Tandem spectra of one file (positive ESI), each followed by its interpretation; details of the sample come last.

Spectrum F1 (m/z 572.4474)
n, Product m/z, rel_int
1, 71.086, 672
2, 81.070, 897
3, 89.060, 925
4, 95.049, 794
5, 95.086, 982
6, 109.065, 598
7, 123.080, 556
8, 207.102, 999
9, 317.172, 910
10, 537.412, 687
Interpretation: Tentative composition C32H62NO7+. RT 6.1 min.
Assigned peaks: 71.086 = C5H11+; 81.070 = C6H9+; 95.049 = C6H7O+; 95.086 = C7H11+; 109.065 = C7H9O+; 207.102 = C12H15O3+; 537.412 = C32H57O6+

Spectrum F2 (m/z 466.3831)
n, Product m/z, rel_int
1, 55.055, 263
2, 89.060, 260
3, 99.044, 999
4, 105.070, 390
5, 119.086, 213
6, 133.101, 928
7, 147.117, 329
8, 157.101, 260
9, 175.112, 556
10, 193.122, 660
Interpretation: By mass alone: 157.101 C12H13+, 147.117 C11H15+, 119.086 C9H11+, 105.070 C8H9+, 89.060 C4H9O2+, 55.055 C4H7+. Commonly read as 89.060 (polyethylene glycol unit), though other structures fit. RT 6.2 min.

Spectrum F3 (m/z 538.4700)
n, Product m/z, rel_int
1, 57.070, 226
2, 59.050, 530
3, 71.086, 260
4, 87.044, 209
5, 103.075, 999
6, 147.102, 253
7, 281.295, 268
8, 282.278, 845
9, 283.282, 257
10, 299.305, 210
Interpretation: Tentative composition C29H64NO7+. This scan alone may not settle the call. RT 6.2 min.
Assigned peaks: 57.070 = C4H9+; 59.050 = C3H7O+; 71.086 = C5H11+; 87.044 = C4H7O2+; 103.075 = C5H11O2+; 147.102 = C7H15O3+; 282.278 = C18H36NO+

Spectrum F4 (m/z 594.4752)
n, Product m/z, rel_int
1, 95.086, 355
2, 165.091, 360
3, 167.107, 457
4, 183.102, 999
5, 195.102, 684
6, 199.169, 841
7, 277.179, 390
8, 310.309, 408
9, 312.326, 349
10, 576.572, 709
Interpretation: Tentative composition C35H64NO6+. This scan alone may not settle the call. RT 6.2 min.
Assigned peaks: 95.086 = C7H11+; 165.091 = C10H13O2+; 167.107 = C10H15O2+; 183.102 = C10H15O3+; 195.102 = C11H15O3+; 199.169 = C12H23O2+; 277.179 = C17H25O3+; 310.309 = C20H40NO+; 312.326 = C20H42NO+

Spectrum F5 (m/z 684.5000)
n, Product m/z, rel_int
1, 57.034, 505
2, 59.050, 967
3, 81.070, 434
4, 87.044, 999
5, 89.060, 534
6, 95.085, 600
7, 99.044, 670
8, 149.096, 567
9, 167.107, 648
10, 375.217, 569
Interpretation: Tentative composition C38H70NO9+. This ion alone may not settle the call. RT 6.2 min.
Assigned peaks: 57.034 = C3H5O+; 59.050 = C3H7O+; 81.070 = C6H9+; 87.044 = C4H7O2+; 95.085 = C7H11+; 99.044 = C5H7O2+; 149.096 = C10H13O+; 167.107 = C10H15O2+; 375.217 = C22H31O5+

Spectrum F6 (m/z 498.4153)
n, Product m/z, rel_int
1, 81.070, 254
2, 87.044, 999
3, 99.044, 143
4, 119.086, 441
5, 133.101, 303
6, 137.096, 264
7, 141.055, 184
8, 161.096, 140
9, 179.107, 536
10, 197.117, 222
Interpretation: Ranked ion formulas (unconfirmed): C29H56NO5+ (100% of fragment height). Assuming C29H56NO5+: fragments: 197.117 C11H17O3+, 179.107 C11H15O2+, 161.096 C11H13O+, 141.055 C7H9O3+, 137.096 C9H13O+, 119.086 C9H11+, 99.044 C5H7O2+, 87.044 C4H7O2+, 81.070 C6H9+. RT 6.2 min.

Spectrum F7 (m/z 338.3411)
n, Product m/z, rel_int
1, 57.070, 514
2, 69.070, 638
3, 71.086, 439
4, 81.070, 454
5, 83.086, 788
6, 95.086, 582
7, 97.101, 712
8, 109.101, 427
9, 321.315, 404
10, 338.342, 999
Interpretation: C22H44NO+; most likely C22H43NO as [M+H]+. No structure assigned. Likely class: Fatty Acyls. RT 6.2 min.
Assigned peaks: 57.070 = C4H9+; 69.070 = C5H9+; 71.086 = C5H11+; 81.070 = C6H9+; 83.086 = C6H11+; 95.086 = C7H11+; 97.101 = C7H13+; 109.101 = C8H13+; 321.315 = C22H41O+; 338.342 = C22H44NO+ precursor

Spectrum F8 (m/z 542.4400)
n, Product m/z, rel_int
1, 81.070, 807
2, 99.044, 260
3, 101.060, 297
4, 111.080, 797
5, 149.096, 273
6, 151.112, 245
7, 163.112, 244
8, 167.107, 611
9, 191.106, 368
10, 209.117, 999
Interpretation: C31H60NO6+; most likely C31H56O6 as [M+NH4]+. No structure assigned. This scan alone may not settle the call. RT 6.2 min.
Assigned peaks: 81.070 = C6H9+; 99.044 = C5H7O2+; 101.060 = C5H9O2+; 111.080 = C7H11O+; 149.096 = C10H13O+; 151.112 = C10H15O+; 163.112 = C11H15O+; 167.107 = C10H15O2+; 191.106 = C12H15O2+; 209.117 = C12H17O3+

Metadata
Organism: Homo sapiens
MS platform: Q Exactive
Study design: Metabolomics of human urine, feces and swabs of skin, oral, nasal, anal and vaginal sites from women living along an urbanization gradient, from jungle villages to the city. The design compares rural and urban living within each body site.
Material: anal region
Clinical group: healthy
Method: C18 positive ESI, Q Exactive
Extract: ethanol-water (9:1)
Data set: Amerindians UrbanizationGradient
MassIVE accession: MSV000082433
